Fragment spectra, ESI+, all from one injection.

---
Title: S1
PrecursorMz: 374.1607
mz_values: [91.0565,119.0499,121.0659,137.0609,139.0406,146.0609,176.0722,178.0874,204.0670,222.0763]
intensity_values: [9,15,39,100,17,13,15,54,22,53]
annotation: [null,"C8H7O+","C8H9O+","C8H9O2+","C7H7O3+","C9H8NO+","C10H10NO2+","C10H12NO2+","C11H10NO3+",null]
Call: Ion formula probably C20H24NO6+. (p = 0.89). Eluted at 5.0 min.

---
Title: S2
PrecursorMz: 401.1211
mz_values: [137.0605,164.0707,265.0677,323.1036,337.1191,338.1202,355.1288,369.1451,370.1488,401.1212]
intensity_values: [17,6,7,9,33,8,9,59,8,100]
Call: Ion formula probably C19H22NaO8+. A better scan would help confirm this. Eluted at 5.0 min.

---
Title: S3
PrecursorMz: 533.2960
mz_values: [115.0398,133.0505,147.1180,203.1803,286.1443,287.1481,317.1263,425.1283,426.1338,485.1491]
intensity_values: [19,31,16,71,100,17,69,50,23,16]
annotation: ["C5H7O3+","C5H9O4+","C11H15+","C15H23+","C14H22O6+•",null,"C14H21O8+",null,null,null]
Call: Ion formula probably C26H45O11+. (p = 0.79). Eluted at 5.0 min.

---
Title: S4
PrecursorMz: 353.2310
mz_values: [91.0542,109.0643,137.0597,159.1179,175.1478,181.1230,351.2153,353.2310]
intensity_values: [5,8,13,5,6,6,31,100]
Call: Ion formula probably C18H34NaO5+. A better scan would help confirm this. Eluted at 5.2 min.

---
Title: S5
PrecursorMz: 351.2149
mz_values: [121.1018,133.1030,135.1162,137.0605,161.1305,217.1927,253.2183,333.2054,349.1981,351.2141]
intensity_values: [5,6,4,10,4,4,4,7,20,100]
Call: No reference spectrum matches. Ranked ion formulas (unconfirmed): C15H31N2O7+ (53% of fragment height). Neutral losses: H2O to 333.2054. Low-mass fragments fit 121.1018 C9H13+. Eluted at 5.3 min.

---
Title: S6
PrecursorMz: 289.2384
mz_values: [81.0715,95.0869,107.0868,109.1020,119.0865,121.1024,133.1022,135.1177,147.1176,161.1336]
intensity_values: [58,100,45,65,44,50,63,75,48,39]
annotation: [null,"C7H11+","C8H11+","C8H13+","C9H11+","C9H13+","C10H13+","C10H15+","C11H15+",null]
Call: Likely formula C16H32O4 ([M+H]+, ion C16H33O4+). (p = 1.00). Eluted at 5.3 min.
Chance of each structure for C16H32O4 [M+H]+: 9,16-dihydroxy-palmitic acid, O=C(O)CCCCCCCC(O)CCCCCCCO: 0.06 | 10,16-dihydroxyhexadecanoic acid, O=C(O)CCCCCCCCC(O)CCCCCCO: 0.05 | 8,16-dihydroxyhexadecanoic acid, O=C(O)CCCCCCC(O)CCCCCCCCO: 0.04 | none of these: 0.85

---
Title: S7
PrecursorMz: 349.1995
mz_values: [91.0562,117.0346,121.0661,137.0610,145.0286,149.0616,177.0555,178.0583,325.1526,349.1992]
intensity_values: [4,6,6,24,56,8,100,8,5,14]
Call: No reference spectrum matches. Ranked ion formulas (unconfirmed): C18H30NaO5+ (70% of fragment height). Low-mass fragments fit 121.0661 C8H9O+. Eluted at 5.4 min.

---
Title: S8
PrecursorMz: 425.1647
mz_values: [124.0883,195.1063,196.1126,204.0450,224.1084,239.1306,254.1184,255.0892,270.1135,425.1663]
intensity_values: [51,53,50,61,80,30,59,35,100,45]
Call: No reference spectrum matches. Ranked ion formulas (unconfirmed): C22H25N4O3S+ (93% of fragment height). Eluted at 5.6 min.

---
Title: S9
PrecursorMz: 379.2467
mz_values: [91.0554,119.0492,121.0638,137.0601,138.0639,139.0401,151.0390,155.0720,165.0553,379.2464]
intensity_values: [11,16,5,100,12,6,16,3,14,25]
annotation: ["C7H7+","C8H7O+","C6H10NaO+","C8H9O2+",null,"C7H7O3+","C8H7O3+",null,"C9H9O3+","precursor"]
Call: Ion formula probably C20H36NaO5+. (p = 0.71). Eluted at 5.8 min.
Chance of each structure for C20H36O5 [M+Na]+: PGF1alpha (LMFA03010137), CCCCCC(O)C=CC1C(O)CC(O)C1CCCCCCC(=O)O: 0.13 | none of these: 0.87

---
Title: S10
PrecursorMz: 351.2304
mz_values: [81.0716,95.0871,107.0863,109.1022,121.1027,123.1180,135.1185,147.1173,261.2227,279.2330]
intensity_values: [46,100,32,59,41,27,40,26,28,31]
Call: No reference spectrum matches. No formula scored well. Low-mass fragments fit 147.1173 C11H15+, 135.1185 C10H15+, 123.1180 C9H15+, 121.1027 C9H13+, 109.1022 C8H13+, 107.0863 C8H11+. Eluted at 6.0 min.

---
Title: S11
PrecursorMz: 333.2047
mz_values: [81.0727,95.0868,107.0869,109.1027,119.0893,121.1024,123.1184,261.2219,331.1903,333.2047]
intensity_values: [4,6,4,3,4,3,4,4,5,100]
annotation: [null,"C7H11+","C8H11+","C8H13+",null,"C9H13+","C9H15+",null,null,"precursor"]
Call: Ion formula probably C18H30NaO4+. (p = 0.76). Eluted at 6.1 min.

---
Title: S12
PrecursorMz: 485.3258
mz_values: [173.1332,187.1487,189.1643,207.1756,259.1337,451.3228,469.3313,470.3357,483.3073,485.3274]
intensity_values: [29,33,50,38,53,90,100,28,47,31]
annotation: ["C13H17+","C14H19+","C14H21+","C14H23O+","C16H19O3+",null,null,null,null,"precursor"]
Call: Ion formula probably C30H45O5+. A better scan would help confirm this. (p = 0.60). Eluted at 6.2 min.

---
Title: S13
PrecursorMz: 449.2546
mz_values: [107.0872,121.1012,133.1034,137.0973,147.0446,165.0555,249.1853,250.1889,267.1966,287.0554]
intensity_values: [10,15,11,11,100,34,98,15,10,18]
annotation: [null,"C9H13+",null,"C9H13O+","C9H7O2+","C9H9O3+","C16H25O2+",null,"C16H27O3+",null]
Call: Likely formula C25H36O7 ([M+H]+, ion C25H37O7+). (p = 0.82). Eluted at 6.3 min.

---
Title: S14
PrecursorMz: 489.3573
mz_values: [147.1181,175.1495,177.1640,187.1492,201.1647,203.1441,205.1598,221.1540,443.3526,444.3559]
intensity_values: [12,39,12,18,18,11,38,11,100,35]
annotation: ["C11H15+","C13H19+","C13H21+","C14H19+","C15H21+","C14H19O+","C14H21O+","C14H21O2+","C29H47O3+",null]
Call: Tentatively Asiatic Acid, CC1CCC2(C(=O)O)CCC3(C)C(=CCC4C5(C)CC(O)C(O)C(C)(CO)C5CCC43C)C2C1C or a related isomer (C30H48O5, [M+H]+). (p = 0.58). Eluted at 6.5 min.
Chance of each structure for C30H48O5 [M+H]+: Asiatic Acid, CC1CCC2(C(=O)O)CCC3(C)C(=CCC4C5(C)CC(O)C(O)C(C)(CO)C5CCC43C)C2C1C: 0.14 | bayogenin, CC1(C)CCC2(C(=O)O)CCC3(C)C(=CCC4C5(C)CC(O)C(O)C(C)(CO)C5CCC43C)C2C1: 0.14 | euscaphic acid, CC1CCC2(C(=O)O)CCC3(C)C(=CCC4C5(C)CC(O)C(O)C(C)(C)C5CCC43C)C2C1(C)O: 0.14 | CC1C(O)CC2(C(=O)O)CCC3(C)C(=CCC4C5(C)CC(O)C(O)C(C)(C)C5CCC43C)C2C1C: 0.04 | none of these: 0.54

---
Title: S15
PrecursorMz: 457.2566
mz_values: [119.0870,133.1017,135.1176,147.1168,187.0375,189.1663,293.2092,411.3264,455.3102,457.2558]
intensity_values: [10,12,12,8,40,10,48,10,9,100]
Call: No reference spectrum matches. No formula scored well. Low-mass fragments fit 135.1176 C10H15+, 133.1017 C10H13+, 119.0870 C9H11+. Eluted at 6.5 min.

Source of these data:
Source given for the study: food metagenome
Acquired on: maXis
This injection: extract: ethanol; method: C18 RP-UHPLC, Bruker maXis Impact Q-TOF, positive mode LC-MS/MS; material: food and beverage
Project: Global Foodomics dataset 3500
Keywords: food
